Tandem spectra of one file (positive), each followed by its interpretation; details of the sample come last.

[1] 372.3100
57.071/113 = C4H9+
67.055/100 = C5H7+
69.071/64 = C5H9+
71.086/79 = C5H11+
73.029/200 = C3H5O2+
81.070/107 = C6H9+
82.074/52
95.086/207 = C7H11+
107.086/51 = C8H11+
110.105/60
148.120/76
149.124/57
151.139/55
162.137/68
252.019/50
283.263/1000 = C18H35O2+ (C3H7NO2 lost)
344.176/208
356.212/517
Best ion formula, uncertain: C21H42NO4+. (p = 0.63). It comes off at 634 s.

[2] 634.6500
57.071/672 = C4H9+
67.055/1000 = C5H7+
95.086/715 = C7H11+
376.875/540
434.305/504
569.678/647
Best ion formula, uncertain: C42H84NO2+. (p = 0.68). It comes off at 631 s.

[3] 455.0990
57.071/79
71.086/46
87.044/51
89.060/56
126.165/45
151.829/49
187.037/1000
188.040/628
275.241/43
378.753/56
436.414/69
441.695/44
Low-mass fragments fit 89.060 C4H9O2+, 87.044 C4H7O2+, 57.071 C4H9+. No formula scored well. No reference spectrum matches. It comes off at 613 s.

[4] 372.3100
57.071/72 = C4H9+
71.086/51 = C5H11+
73.029/166 = C3H5O2+
89.060/61
133.086/76
283.263/1000 = C18H35O2+ (C3H7NO2 lost)
309.176/42
344.175/249
356.212/508
Best ion formula, uncertain: C21H42NO4+. This scan alone may not settle the call. (p = 0.76). It comes off at 618 s.

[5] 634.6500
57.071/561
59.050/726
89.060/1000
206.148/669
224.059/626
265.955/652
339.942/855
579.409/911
Best ion formula, uncertain: C42H84NO2+. It comes off at 628 s.

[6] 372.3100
55.055/79 = C4H7+
57.071/222 = C4H9+
67.055/74 = C5H7+
69.070/92 = C5H9+
71.086/105 = C5H11+
73.029/64 = C3H5O2+
81.070/156 = C6H9+
89.060/49
95.086/187 = C7H11+
96.089/72
109.102/45 = C8H13+
136.120/64
148.120/80
179.151/46
196.909/46
283.263/1000 = C18H35O2+ (C3H7NO2 lost)
344.175/221
356.213/534
Best ion formula, uncertain: C21H42NO4+. (p = 0.63). It comes off at 633 s.

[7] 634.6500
57.071/1000 = C4H9+
58.935/390
78.930/437
81.071/658 = C6H9+
95.086/453 = C7H11+
461.966/472
586.314/436
Best ion formula, uncertain: C42H84NO2+. (p = 0.73). It comes off at 629 s.
Possible structures for C42H80O2 [M+NH4]+ (probability): 21-methyltricosyl (9Z,12Z)-octadeca-9,12-dienoate, CCCCCC=CCC=CCCCCCCCC(=O)OCCCCCCCCCCCCCCCCCCCCC(C)CC 13% | [(Z)-docos-13-enyl] (Z)-icos-11-enoate, CCCCCCCCC=CCCCCCCCCCCCCOC(=O)CCCCCCCCCC=CCCCCCCCC 5% | [(9Z,12Z)-octadeca-9,12-dienyl] tetracosanoate, CCCCCC=CCC=CCCCCCCCCOC(=O)CCCCCCCCCCCCCCCCCCCCCCC 4% | tetracosyl (9Z,12Z)-octadeca-9,12-dienoate, CCCCCC=CCC=CCCCCCCCC(=O)OCCCCCCCCCCCCCCCCCCCCCCCC 3% | 22-methyltricosyl (9Z,12Z)-octadeca-9,12-dienoate, CCCCCC=CCC=CCCCCCCCC(=O)OCCCCCCCCCCCCCCCCCCCCCC(C)C 3% | other 72%

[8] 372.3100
55.055/55 = C4H7+
57.071/167 = C4H9+
65.884/37
67.055/53 = C5H7+
69.071/42 = C5H9+
69.884/38
71.086/92 = C5H11+
73.029/101 = C3H5O2+
81.071/158 = C6H9+
83.086/47 = C6H11+
95.086/64 = C7H11+
97.102/41 = C7H13+
133.086/54
235.233/48
283.263/1000 = C18H35O2+ (C3H7NO2 lost)
344.177/269
356.211/575
Best ion formula, uncertain: C21H42NO4+. This scan alone may not settle the call. (p = 0.83). It comes off at 625 s.

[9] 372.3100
57.071/158 = C4H9+
69.071/58 = C5H9+
71.086/50 = C5H11+
73.029/150 = C3H5O2+
89.060/84
95.086/54 = C7H11+
164.813/34
283.263/1000 = C18H35O2+ (C3H7NO2 lost)
344.176/140
356.211/371
Best ion formula, uncertain: C21H42NO4+. This scan alone may not settle the call. (p = 0.77). It comes off at 624 s.

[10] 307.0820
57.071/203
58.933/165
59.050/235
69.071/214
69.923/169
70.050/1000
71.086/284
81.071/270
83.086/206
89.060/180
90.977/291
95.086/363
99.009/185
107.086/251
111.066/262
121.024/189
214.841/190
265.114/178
Low-mass fragments fit 107.086 C8H11+, 99.009 C4H3O3+, 95.086 C7H11+, 89.060 C4H9O2+, 83.086 C6H11+, 81.071 C6H9+, 71.086 C5H11+, 69.071 C5H9+, 59.050 C3H7O+, 57.071 C4H9+. No formula scored well. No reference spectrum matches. It comes off at 627 s.

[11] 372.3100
57.071/178 = C4H9+
71.086/44 = C5H11+
73.029/153 = C3H5O2+
81.070/43 = C6H9+
89.060/83
95.086/45 = C7H11+
133.086/180
153.949/49
251.154/45
283.263/1000 = C18H35O2+ (C3H7NO2 lost)
327.202/67
344.175/253
356.214/440
Best ion formula, uncertain: C21H42NO4+. This scan alone may not settle the call. (p = 0.76). It comes off at 621 s.

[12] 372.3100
57.071/251 = C4H9+
73.029/184 = C3H5O2+
89.060/283
95.086/104 = C7H11+
107.086/52 = C8H11+
133.086/79
283.263/1000 = C18H35O2+ (C3H7NO2 lost)
314.375/43
327.199/52
344.178/323
356.212/564
Best ion formula, uncertain: C21H42NO4+. This scan alone may not settle the call. (p = 0.77). It comes off at 623 s.

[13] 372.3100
57.071/278 = C4H9+
67.055/75 = C5H7+
69.071/90 = C5H9+
71.086/51 = C5H11+
73.029/79 = C3H5O2+
81.070/84 = C6H9+
82.074/53
85.102/86 = C6H13+
95.086/207 = C7H11+
96.089/113
105.070/58 = C8H9+
119.086/49 = C9H11+
123.118/52 = C9H15+
149.123/70
260.927/55
283.263/1000 = C18H35O2+ (C3H7NO2 lost)
344.175/281
356.212/655
Best ion formula, uncertain: C21H42NO4+. This scan alone may not settle the call. (p = 0.85). It comes off at 628 s.

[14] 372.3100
57.071/96 = C4H9+
69.071/41 = C5H9+
71.086/46 = C5H11+
73.029/268 = C3H5O2+
83.937/37
89.060/160
113.966/44
133.086/81
177.112/51
283.263/1000 = C18H35O2+ (C3H7NO2 lost)
327.201/64
344.176/371
356.212/618
Best ion formula, uncertain: C21H42NO4+. This scan alone may not settle the call. (p = 0.75). It comes off at 619 s.

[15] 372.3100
55.055/49 = C4H7+
57.071/151 = C4H9+
67.055/68 = C5H7+
69.070/49 = C5H9+
71.086/74 = C5H11+
73.029/145 = C3H5O2+
81.070/62 = C6H9+
83.086/54 = C6H11+
95.077/35
95.086/48 = C7H11+
96.089/39
105.070/43 = C8H9+
186.144/39
283.263/1000 = C18H35O2+ (C3H7NO2 lost)
322.277/40 = C20H36NO2+ (CH6O2 lost)
344.175/188
356.211/543
357.218/46
Best ion formula, uncertain: C21H42NO4+. (p = 0.63). It comes off at 627 s.

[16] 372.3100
57.071/92 = C4H9+
67.055/43 = C5H7+
69.070/43 = C5H9+
71.086/76 = C5H11+
73.029/233 = C3H5O2+
85.071/33
89.060/93
95.086/36
133.086/55
221.914/38
283.263/1000 = C18H35O2+ (C3H7NO2 lost)
327.200/68
344.177/289
356.212/500
Best ion formula, uncertain: C21H42NO4+. The call may need more than this one scan. (p = 0.66). It comes off at 616 s.

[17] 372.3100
55.055/44 = C4H7+
57.071/182 = C4H9+
73.029/192 = C3H5O2+
89.060/72
95.086/59 = C7H11+
133.086/67
145.828/41
154.901/37
268.168/53
283.263/1000 = C18H35O2+ (C3H7NO2 lost)
344.175/203
356.212/643
357.218/51
Best ion formula, uncertain: C21H42NO4+. The call may need more than this one scan. (p = 0.68). It comes off at 617 s.

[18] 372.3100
57.071/150 = C4H9+
73.029/174 = C3H5O2+
83.086/48 = C6H11+
89.060/123
90.859/30
102.023/32
133.086/53
197.809/33
217.206/32
270.057/31
283.233/69
283.263/1000 = C18H35O2+ (C3H7NO2 lost)
327.201/61
344.176/203
356.212/534
Best ion formula, uncertain: C21H42NO4+. The call may need more than this one scan. (p = 0.60). It comes off at 615 s.

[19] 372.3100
57.071/233 = C4H9+
67.055/96 = C5H7+
69.071/91 = C5H9+
71.086/188 = C5H11+
81.070/331 = C6H9+
82.074/223
83.086/86 = C6H11+
95.086/191 = C7H11+
96.089/263
110.105/103
136.120/186
148.120/240
149.124/87
162.136/212
176.151/87
283.263/1000 = C18H35O2+ (C3H7NO2 lost)
344.175/93
356.212/529
Best ion formula, uncertain: C21H42NO4+. (p = 0.79). It comes off at 630 s.

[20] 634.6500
59.050/708 = C3H7O+
67.055/1000 = C5H7+
89.060/907
95.086/500 = C7H11+
133.086/885
216.122/596
627.319/590
Best ion formula, uncertain: C42H84NO2+. This scan alone may not settle the call. (p = 0.71). It comes off at 633 s.

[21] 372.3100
53.914/56
57.071/105 = C4H9+
67.055/70 = C5H7+
69.071/71 = C5H9+
71.086/64 = C5H11+
73.029/355 = C3H5O2+
89.060/210
95.086/77 = C7H11+
120.860/47
133.086/58
163.173/49
188.167/59
200.116/48
240.806/50
283.263/1000 = C18H35O2+ (C3H7NO2 lost)
327.201/93
344.174/356
356.212/607
Best ion formula, uncertain: C21H42NO4+. The call may need more than this one scan. (p = 0.68). It comes off at 613 s.

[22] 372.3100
52.035/39
57.071/186 = C4H9+
73.029/209 = C3H5O2+
85.102/40
89.060/39
283.263/1000 = C18H35O2+ (C3H7NO2 lost)
283.291/66
344.175/193
356.212/524
357.219/64
Best ion formula, uncertain: C21H42NO4+. The call may need more than this one scan. (p = 0.65). It comes off at 612 s.

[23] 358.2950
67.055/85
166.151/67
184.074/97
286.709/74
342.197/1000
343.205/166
Best ion formula, uncertain: C20H40NO4+. Another ion of the same compound would help confirm this. It comes off at 613 s.

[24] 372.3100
57.071/186 = C4H9+
67.055/79 = C5H7+
69.071/64 = C5H9+
71.086/80 = C5H11+
81.070/253 = C6H9+
82.074/61
83.086/57 = C6H11+
95.086/219 = C7H11+
96.089/164
110.105/159
123.118/58 = C9H15+
136.120/68
149.124/71
162.136/80
163.140/66
283.263/1000 = C18H35O2+ (C3H7NO2 lost)
344.175/79
356.210/373
Best ion formula, uncertain: C21H42NO4+. (p = 0.79). It comes off at 631 s.

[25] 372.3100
57.071/156 = C4H9+
69.070/49 = C5H9+
71.086/65 = C5H11+
73.029/282 = C3H5O2+
82.023/33
89.060/87
95.086/85 = C7H11+
133.086/46
148.978/40
192.994/42
283.263/1000 = C18H35O2+ (C3H7NO2 lost)
344.176/261
356.213/646
357.217/55
Best ion formula, uncertain: C21H42NO4+. This scan alone may not settle the call. (p = 0.76). It comes off at 622 s.

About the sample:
Organism: Papio
MS platform: Q Exactive
Study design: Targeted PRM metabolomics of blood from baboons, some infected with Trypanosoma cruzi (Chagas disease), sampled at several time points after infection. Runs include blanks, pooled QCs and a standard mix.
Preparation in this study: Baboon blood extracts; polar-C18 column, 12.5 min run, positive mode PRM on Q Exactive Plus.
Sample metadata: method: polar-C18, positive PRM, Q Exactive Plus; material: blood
Title: Massive UTEP BB Pos PRM 04192019
